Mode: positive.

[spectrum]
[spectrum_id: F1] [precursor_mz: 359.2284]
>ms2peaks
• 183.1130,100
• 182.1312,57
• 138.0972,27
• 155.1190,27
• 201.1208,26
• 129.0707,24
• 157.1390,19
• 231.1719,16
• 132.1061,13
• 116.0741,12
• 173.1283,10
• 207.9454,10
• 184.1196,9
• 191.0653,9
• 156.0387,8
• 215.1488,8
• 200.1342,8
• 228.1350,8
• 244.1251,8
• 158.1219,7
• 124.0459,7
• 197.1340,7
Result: Tentative composition C16H31N4O5+. RT = 2.0 min

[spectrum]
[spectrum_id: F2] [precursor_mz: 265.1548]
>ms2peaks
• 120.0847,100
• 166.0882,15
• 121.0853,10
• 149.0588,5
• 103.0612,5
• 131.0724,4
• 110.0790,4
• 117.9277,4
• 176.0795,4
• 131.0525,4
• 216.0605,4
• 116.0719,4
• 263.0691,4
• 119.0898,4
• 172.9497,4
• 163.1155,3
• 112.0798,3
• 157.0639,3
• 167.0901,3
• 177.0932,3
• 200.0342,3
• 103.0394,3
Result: Composition C14H21N2O3+; not identified further. A better scan would help confirm this. Some main peaks are unassigned, so the spectrum may be mixed. RT = 2.1 min

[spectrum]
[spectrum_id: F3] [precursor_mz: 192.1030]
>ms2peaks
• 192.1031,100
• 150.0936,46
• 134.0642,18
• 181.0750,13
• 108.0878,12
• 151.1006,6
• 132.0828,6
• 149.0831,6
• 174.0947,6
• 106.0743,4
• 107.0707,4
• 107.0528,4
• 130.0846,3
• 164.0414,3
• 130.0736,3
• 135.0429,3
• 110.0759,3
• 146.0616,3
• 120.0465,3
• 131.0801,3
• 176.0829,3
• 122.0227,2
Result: Losses from the precursor: H2O to 174.0947, C2H2O to 150.0936, C2H4O2 to 132.0828. Tentative composition C11H14NO2+. A better scan would help confirm this. RT = 2.3 min

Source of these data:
Organism: Trachymyrmex septentrionalis fungus garden with Trichoderma
Instrument: impact
Study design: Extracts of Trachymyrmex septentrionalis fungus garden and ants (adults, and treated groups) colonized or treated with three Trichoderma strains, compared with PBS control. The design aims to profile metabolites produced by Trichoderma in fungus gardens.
Sample: extract: dichloromethane-methanol 2:1; material: fungus garden
Study: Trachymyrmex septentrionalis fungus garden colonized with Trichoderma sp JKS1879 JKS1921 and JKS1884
Tags: Fungus garden, Trichoderma
Accession: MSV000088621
